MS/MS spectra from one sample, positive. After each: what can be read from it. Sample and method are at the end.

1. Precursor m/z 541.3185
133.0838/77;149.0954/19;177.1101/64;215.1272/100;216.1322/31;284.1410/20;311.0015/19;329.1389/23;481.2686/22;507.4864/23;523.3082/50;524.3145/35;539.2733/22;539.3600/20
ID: Tentative composition C25H49O12+. A better scan would help confirm this. Some main peaks are unassigned, so the spectrum may be mixed. RT 230 s.

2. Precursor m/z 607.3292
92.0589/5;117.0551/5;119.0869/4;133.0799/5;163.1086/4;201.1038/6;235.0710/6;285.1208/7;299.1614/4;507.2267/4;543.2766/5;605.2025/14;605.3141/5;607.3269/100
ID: The ion is C27H52NaO13+. Another ion of the same compound would help confirm this. RT 231 s.

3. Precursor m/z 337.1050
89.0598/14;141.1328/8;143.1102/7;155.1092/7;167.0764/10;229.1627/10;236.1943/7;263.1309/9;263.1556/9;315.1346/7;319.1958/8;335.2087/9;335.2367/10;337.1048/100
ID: Tentative composition C18H18NaO5+. Another ion of the same compound would help confirm this. RT 237 s.

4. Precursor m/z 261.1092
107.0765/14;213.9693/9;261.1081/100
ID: The ion is C13H18NaO4+. A better scan would help confirm this. RT 240 s.

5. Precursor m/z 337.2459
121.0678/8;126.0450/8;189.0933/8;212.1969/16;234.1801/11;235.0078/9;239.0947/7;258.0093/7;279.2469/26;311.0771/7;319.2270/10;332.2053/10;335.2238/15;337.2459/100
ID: Tentative composition C17H34N2NaO3+. A better scan would help confirm this. RT 241 s.

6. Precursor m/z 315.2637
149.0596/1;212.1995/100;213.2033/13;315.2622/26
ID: [M+H]+ of C17H34N2O3; best candidate, uncertain: 2-[3-(decanoylamino)propyl-dimethylazaniumyl]acetate, CCCCCCCCCC(=O)NCCC[N+](C)(C)CC(=O)[O-]. Estimated probability 0.54. RT 243 s.
Peak formulas, by exact mass: 212.1995 C13H26NO+ (loss of C4H9NO2); 315.2622 C17H35N2O3+ (precursor)
Structure candidates for C17H34N2O3 [M+H]+, most likely first: 0.54 2-[3-(decanoylamino)propyl-dimethylazaniumyl]acetate, CCCCCCCCCC(=O)NCCC[N+](C)(C)CC(=O)[O-]; 0.46 none of these

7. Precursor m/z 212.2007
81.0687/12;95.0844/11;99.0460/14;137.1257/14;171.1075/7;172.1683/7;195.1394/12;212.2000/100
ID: Tentative composition C13H26NO+. RT 243 s.

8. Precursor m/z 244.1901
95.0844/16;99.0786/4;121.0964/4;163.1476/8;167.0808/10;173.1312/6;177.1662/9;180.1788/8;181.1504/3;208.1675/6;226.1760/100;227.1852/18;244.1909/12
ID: The ion is C13H26NO3+. A better scan would help confirm this. RT 243 s.

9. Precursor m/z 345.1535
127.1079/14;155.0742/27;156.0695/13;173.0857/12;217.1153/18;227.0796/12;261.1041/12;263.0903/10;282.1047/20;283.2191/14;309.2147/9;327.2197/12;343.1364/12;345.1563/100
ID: Tentative composition C16H25O8+. This spectrum alone may not be enough to confirm it. Some main peaks are unassigned, so the spectrum may be mixed. RT 244 s.

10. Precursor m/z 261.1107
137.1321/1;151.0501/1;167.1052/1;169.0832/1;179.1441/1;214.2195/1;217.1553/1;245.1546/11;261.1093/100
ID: Tentative composition C13H18NaO4+. A better scan would help confirm this. RT 245 s.

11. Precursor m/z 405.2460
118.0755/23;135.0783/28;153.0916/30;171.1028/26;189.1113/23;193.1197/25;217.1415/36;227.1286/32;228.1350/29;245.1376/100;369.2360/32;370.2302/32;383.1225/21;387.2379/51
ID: The ion is C20H37O8+. A better scan would help confirm this. RT 247 s.

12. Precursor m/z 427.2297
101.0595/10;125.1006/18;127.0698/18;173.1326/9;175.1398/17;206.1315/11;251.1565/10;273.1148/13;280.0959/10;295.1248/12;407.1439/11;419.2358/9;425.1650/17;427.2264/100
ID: The ion is C20H36NaO8+. Another ion of the same compound would help confirm this. RT 247 s.

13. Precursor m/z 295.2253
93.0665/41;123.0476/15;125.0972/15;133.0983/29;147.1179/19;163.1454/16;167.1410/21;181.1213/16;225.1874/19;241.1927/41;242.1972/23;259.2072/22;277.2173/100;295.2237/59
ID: The ion is C18H31O3+. RT 250 s.

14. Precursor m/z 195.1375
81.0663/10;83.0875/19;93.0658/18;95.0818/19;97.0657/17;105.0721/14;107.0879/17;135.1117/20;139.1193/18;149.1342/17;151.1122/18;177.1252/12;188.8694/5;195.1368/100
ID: The ion is C12H19O2+. RT 250 s.

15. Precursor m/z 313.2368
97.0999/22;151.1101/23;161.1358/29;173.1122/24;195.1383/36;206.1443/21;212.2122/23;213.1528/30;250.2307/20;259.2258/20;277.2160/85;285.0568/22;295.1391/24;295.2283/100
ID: C18H33O4+; most likely C18H32O4 as [M+H]+. No structure assigned. Estimated probability 0.79. RT 250 s.
Peak formulas, by exact mass: 97.0999 C7H13+; 195.1383 C12H19O2+ (loss of C6H14O2); 259.2258 C15H31O3+ (loss of C3H2O); 277.2160 C18H29O2+ (loss of 2 H2O); 295.2283 C18H31O3+ (loss of H2O)

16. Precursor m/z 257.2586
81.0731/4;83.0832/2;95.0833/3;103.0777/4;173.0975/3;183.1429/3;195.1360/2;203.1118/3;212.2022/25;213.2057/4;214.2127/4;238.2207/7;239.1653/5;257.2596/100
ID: The ion is C15H33N2O+. A better scan would help confirm this. RT 252 s.

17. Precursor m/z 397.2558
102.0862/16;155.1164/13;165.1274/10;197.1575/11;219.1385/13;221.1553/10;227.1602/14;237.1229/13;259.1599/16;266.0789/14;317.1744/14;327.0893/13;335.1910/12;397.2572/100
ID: Tentative composition C20H38NaO6+. Another ion of the same compound would help confirm this. RT 253 s.

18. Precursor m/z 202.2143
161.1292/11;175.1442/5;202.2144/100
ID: Tentative composition C12H28NO+. A better scan would help confirm this. RT 254 s.

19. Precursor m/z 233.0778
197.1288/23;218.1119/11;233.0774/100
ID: Tentative composition C11H14NaO4+. A better scan would help confirm this. RT 255 s.

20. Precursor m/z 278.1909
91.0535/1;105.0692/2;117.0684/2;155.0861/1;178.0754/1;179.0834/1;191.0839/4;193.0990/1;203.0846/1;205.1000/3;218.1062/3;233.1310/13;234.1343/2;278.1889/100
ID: Tentative composition C20H24N+. A better scan would help confirm this. Estimated probability 0.71. RT 257 s.
Peak formulas, by exact mass: 91.0535 C7H7+ (loss of C13H17N); 105.0692 C8H9+ (loss of C12H15N); 117.0684 C9H9+ (loss of C11H15N); 155.0861 C12H11+ (loss of C8H13N); 191.0839 C15H11+ (loss of C5H13N); 205.1000 C16H13+ (loss of C4H11N); 233.1310 C18H17+ (loss of C2H7N); 278.1889 C20H24N+ (precursor)

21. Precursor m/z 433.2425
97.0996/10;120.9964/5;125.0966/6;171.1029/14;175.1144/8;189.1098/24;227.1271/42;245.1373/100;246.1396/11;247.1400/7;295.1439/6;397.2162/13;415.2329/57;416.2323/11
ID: Tentative composition C21H37O9+. RT 257 s.
Peak formulas, by exact mass: 125.0966 C8H13O+; 227.1271 C12H19O4+; 245.1373 C12H21O5+ (loss of C9H16O4); 415.2329 C21H35O8+ (loss of H2O)

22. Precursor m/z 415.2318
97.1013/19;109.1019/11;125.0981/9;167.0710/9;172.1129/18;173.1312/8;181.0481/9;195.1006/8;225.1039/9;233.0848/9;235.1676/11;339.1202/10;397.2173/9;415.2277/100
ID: Losses from the precursor: C6H12O6 to 235.1676. Small ions: 172.1129 C12H14N+, 109.1019 C8H13+, 97.1013 C7H13+. No confident formula. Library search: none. RT 257 s.

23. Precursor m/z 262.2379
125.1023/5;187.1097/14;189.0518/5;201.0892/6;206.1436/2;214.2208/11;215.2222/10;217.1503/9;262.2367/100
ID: The ion is C14H32NO3+. A better scan would help confirm this. RT 258 s.

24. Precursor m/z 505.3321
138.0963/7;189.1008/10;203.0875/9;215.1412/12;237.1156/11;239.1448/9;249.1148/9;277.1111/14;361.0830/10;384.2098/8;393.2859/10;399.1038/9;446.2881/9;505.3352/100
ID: Tentative composition C24H50NaO9+. Another ion of the same compound would help confirm this. RT 264 s.

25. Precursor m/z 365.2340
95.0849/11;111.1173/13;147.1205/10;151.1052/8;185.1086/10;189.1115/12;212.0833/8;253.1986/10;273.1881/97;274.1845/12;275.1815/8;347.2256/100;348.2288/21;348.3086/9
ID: Tentative composition C21H33O5+. A better scan would help confirm this. RT 267 s.

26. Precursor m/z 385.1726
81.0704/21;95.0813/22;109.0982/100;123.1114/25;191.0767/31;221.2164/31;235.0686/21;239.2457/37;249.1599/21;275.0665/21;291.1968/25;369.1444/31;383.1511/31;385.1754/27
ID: Small ions: 81.0704 C6H9+. No confident formula. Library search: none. RT 267 s.

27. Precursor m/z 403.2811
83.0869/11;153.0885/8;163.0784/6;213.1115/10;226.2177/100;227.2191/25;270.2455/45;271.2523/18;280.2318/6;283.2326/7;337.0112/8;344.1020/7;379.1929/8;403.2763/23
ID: Tentatively CCCCCCCCCCCC(=O)NCCN(CCOCC(=O)O)CC(=O)O or a related isomer (C20H38N2O6, [M+H]+). A better scan would help confirm this. Estimated probability 0.50. RT 267 s.
Peak formulas, by exact mass: 213.1115 C11H17O4+ (loss of C9H22N2O2); 226.2177 C14H28NO+ (loss of C6H11NO5); 403.2763 C20H39N2O6+ (precursor)
Structure candidates for C20H38N2O6 [M+H]+, most likely first: 0.50 CCCCCCCCCCCC(=O)NCCN(CCOCC(=O)O)CC(=O)O; 0.50 none of these

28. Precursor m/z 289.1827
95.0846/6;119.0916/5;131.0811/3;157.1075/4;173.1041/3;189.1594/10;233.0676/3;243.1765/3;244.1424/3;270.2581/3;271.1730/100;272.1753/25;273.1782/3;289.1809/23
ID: C15H29O3S+; most likely C15H28O3S as [M+H]+. No structure assigned. A better scan would help confirm this. Estimated probability 0.74. RT 269 s.
Peak formulas, by exact mass: 95.0846 C7H11+ (loss of C8H18O3S); 271.1730 C15H27O2S+ (loss of H2O); 289.1809 C15H29O3S+ (precursor)

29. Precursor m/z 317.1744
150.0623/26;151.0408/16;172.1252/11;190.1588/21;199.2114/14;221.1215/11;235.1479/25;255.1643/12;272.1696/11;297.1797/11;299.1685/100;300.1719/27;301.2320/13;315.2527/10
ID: Tentative composition C19H25O4+. A better scan would help confirm this. RT 269 s.

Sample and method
Species: Homo sapiens
MS platform: maXis
Preparation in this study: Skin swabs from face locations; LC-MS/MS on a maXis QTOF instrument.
Run details: time: day 14, 4 hours after use; treatment: Colgate facial cleanser; material: facial skin swab
Project: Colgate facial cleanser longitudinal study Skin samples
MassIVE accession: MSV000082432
